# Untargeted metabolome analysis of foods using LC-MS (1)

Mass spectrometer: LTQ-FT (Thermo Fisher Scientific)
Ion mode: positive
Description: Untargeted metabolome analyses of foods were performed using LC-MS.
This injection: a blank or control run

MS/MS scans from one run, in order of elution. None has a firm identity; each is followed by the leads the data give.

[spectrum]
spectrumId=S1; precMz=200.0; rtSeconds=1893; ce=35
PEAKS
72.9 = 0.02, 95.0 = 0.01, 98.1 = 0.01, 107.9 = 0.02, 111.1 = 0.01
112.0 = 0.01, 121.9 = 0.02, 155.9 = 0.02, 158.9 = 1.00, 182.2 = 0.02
Likely inorganic or metal-containing ion.

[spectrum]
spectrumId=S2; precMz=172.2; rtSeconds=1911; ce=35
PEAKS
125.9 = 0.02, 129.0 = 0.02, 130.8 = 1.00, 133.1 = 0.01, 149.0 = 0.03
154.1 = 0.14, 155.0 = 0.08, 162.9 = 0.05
Ion formula probably C10H22NO+. The spectrum may be mixed.

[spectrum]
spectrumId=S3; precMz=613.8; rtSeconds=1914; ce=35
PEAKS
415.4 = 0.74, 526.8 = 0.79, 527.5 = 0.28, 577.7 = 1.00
Likely inorganic or metal-containing ion.

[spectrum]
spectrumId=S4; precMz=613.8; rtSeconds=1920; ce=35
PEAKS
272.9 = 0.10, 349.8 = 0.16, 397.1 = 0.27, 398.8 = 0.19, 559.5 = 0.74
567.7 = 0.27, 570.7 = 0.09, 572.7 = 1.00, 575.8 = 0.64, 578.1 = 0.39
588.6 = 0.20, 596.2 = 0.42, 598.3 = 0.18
Likely inorganic or metal-containing ion. The spectrum may be mixed.

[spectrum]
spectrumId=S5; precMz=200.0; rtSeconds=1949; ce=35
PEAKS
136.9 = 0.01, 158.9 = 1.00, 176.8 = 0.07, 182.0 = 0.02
Likely inorganic or metal-containing ion. The spectrum may be mixed.

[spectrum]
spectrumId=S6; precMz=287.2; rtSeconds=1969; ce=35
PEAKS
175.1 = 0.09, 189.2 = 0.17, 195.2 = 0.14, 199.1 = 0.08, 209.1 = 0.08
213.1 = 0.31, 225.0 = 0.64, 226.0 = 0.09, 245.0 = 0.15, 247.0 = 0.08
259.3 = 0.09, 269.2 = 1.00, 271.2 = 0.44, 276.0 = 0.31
Ion formula probably C16H31O4+.

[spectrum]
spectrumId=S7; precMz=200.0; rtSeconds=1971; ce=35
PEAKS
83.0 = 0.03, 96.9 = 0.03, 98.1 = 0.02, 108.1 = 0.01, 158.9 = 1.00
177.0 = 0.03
Likely inorganic or metal-containing ion. The spectrum may be mixed.

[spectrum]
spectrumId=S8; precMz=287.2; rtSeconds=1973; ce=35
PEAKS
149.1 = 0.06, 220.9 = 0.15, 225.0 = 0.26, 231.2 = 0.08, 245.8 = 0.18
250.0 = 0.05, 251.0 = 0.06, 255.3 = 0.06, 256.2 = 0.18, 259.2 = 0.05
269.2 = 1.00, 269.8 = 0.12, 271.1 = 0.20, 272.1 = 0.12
Ion formula probably C16H31O4+. A better scan would help confirm this.

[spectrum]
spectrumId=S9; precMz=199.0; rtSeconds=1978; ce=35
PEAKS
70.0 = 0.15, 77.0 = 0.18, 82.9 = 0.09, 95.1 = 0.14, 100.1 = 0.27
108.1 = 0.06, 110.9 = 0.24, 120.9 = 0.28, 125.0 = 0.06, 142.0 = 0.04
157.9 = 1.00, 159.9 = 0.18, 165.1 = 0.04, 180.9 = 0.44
Likely inorganic or metal-containing ion. The spectrum may be mixed.

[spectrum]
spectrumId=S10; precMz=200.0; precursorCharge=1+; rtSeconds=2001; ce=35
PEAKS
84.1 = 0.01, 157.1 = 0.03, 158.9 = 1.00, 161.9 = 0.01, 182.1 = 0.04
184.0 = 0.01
Likely inorganic or metal-containing ion.

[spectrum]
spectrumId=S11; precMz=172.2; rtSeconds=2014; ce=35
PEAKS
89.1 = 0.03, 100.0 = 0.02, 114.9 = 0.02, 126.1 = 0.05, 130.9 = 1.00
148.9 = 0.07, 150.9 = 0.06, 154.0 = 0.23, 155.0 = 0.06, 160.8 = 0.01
Ion formula probably C10H22NO+.

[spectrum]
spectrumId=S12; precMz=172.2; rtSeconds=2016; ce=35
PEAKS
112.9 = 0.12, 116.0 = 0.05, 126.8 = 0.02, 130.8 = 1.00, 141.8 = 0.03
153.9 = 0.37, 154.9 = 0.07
Ion formula probably C10H22NO+. The spectrum may be mixed.

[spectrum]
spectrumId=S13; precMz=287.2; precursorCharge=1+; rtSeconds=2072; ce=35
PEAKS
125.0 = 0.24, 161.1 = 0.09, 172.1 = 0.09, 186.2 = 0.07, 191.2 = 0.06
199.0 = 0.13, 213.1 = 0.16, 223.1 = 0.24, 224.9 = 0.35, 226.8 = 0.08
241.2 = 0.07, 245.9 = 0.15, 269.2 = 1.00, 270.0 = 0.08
Ion formula probably C16H31O4+.

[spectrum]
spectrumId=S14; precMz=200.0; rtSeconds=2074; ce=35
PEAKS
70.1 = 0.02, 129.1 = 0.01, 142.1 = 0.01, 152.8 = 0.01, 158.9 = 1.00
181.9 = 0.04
Likely inorganic or metal-containing ion.

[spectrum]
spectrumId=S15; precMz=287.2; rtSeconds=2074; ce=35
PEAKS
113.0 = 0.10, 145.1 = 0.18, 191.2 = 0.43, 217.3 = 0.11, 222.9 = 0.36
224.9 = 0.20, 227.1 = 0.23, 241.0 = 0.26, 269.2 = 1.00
Ion formula probably C16H31O4+. A better scan would help confirm this.

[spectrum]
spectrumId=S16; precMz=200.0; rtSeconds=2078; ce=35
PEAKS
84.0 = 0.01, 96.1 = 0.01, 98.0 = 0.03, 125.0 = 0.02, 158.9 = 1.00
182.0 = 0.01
Likely inorganic or metal-containing ion.

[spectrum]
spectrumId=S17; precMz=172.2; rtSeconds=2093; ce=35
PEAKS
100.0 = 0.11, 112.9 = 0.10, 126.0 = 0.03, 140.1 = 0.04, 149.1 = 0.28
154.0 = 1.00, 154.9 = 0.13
Ion formula probably C10H22NO+.

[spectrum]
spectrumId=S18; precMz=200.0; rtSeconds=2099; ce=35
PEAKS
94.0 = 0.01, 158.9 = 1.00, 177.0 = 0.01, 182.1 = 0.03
Likely inorganic or metal-containing ion.

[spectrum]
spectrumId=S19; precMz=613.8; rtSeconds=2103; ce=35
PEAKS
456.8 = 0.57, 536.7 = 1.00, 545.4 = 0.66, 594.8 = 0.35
Likely inorganic or metal-containing ion. The spectrum may be mixed.

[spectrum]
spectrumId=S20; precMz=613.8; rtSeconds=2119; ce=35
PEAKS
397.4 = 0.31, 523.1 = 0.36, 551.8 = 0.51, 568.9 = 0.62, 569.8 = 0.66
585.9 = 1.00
Likely inorganic or metal-containing ion. The spectrum may be mixed.

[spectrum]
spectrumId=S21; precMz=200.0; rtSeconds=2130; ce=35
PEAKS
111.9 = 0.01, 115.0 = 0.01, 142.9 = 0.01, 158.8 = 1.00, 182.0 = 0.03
Likely inorganic or metal-containing ion. The spectrum may be mixed.

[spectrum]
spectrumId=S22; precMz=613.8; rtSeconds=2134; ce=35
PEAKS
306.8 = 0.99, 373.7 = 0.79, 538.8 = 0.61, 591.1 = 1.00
Likely inorganic or metal-containing ion. The spectrum may be mixed.

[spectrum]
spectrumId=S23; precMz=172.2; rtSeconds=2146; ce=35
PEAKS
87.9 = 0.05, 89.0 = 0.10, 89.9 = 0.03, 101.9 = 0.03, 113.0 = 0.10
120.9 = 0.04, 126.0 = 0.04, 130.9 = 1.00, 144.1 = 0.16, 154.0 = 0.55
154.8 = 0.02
Ion formula probably C10H22NO+.

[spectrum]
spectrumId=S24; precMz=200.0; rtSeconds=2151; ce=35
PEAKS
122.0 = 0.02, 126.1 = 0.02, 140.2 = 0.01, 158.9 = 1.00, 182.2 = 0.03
Likely inorganic or metal-containing ion.

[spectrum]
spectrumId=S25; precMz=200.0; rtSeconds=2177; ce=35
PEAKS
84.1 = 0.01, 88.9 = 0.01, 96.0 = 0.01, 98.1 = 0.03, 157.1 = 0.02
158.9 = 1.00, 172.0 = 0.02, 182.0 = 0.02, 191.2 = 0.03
Likely inorganic or metal-containing ion.

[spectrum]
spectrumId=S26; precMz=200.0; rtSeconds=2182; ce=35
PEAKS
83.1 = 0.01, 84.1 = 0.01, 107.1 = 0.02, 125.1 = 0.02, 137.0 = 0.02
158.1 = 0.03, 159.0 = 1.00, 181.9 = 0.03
Likely inorganic or metal-containing ion.

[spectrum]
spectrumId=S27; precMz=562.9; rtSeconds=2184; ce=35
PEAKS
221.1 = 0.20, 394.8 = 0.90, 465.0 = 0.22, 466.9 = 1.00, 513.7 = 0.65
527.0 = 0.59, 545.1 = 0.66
Likely inorganic or metal-containing ion.

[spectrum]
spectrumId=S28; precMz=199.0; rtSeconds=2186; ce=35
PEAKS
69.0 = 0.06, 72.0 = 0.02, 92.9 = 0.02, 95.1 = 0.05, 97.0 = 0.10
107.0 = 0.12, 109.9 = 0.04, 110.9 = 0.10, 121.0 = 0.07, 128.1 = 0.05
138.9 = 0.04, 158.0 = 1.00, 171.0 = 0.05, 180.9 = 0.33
Likely inorganic or metal-containing ion.

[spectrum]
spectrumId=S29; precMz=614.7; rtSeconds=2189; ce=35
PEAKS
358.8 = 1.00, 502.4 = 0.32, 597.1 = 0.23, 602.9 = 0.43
Likely inorganic or metal-containing ion.
